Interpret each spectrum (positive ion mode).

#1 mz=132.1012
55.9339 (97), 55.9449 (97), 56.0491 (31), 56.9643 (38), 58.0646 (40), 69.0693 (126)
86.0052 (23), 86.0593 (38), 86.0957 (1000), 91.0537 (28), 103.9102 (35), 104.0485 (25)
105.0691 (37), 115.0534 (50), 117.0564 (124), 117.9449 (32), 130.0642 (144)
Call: Fragment formulas: 86.0957 C5H12N+, 69.0693 C5H9+. [M+H]+ of C6H13NO2; a weak lead is Isoleucine, CCC(C)C(N)C(=O)O or something close to it. Estimated probability 0.53. RT = 9.8 min.
Ranked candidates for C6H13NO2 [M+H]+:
  Isoleucine, CCC(C)C(N)C(=O)O: 0.53
  Leucine, CC(C)CC(N)C(=O)O: 0.05
  something else: 0.42

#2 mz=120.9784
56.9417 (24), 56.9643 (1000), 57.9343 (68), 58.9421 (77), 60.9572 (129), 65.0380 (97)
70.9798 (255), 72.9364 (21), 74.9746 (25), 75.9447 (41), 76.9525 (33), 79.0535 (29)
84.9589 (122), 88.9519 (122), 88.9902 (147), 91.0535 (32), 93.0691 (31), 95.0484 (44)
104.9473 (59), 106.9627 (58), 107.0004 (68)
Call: Mass differences fit CH4O to 88.9519, C2H4O2 to 60.9572. RT = 9.8 min

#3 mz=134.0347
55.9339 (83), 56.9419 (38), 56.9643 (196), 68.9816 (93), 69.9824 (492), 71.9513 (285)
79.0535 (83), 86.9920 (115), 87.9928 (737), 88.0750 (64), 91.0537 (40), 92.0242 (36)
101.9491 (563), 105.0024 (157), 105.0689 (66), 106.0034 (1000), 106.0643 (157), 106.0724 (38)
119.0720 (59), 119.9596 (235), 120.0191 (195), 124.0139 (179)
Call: Mass differences fit C2H4 to 106.0034, C2H6O to 87.9928. Fragments with one fitting formula: 79.0535 C6H7+. RT = 9.8 min

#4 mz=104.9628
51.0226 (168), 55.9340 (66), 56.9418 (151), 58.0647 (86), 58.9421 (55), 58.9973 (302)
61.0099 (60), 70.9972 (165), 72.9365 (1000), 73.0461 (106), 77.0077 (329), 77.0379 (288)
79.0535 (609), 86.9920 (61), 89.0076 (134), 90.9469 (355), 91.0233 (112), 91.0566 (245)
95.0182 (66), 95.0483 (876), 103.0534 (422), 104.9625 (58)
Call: Mass differences fit CH4O to 72.9365. RT = 9.8 min

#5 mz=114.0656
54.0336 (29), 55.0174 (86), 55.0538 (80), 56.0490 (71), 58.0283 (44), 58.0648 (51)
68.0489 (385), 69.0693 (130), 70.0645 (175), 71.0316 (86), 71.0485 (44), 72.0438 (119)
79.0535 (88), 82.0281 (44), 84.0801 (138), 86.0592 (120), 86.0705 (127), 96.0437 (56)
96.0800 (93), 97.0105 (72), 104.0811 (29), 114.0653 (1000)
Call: Likely formula C4H7N3O ([M+H]+, ion C4H8N3O+). RT = 9.9 min

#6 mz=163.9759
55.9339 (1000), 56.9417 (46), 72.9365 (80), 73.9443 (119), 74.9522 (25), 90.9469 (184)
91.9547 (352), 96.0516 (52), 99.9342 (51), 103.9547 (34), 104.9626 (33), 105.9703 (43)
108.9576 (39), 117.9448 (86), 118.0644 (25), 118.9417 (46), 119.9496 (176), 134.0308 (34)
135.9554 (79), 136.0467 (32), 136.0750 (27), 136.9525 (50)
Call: Likely inorganic or metal-containing ion. Estimated probability 0.80. RT = 9.9 min

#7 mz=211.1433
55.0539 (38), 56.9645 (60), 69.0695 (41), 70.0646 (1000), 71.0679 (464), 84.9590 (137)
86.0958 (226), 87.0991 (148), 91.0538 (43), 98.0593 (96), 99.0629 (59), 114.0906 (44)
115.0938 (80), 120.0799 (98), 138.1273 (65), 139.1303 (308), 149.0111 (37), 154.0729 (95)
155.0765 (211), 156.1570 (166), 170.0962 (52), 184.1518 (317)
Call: [M+H]+ of C11H18N2O2; probably Cyclo(proline-leucine), CC(C)CC1NC(=O)C2CCCN2C1=O or a near isomer. Much of the strong signal is not assigned to this ion. RT = 9.9 min

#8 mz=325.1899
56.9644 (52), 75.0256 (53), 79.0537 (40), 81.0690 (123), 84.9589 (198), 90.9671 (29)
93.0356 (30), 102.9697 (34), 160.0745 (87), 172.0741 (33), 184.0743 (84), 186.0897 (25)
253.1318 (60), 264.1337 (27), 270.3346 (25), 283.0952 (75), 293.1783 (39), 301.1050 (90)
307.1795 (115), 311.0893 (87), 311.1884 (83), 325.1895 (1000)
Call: Fragments with one fitting formula: 81.0690 C6H9+, 79.0537 C6H7+. RT = 9.9 min

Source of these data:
Source: Homo sapiens
Mass spectrometer: Orbitrap Fusion Lumos
Sample: group: suite 1 material B; method: C18 HSS T3, positive mode; extract: cold ethanol protein precipitation; material: plasma (NIST RM 8231 suite)
Project: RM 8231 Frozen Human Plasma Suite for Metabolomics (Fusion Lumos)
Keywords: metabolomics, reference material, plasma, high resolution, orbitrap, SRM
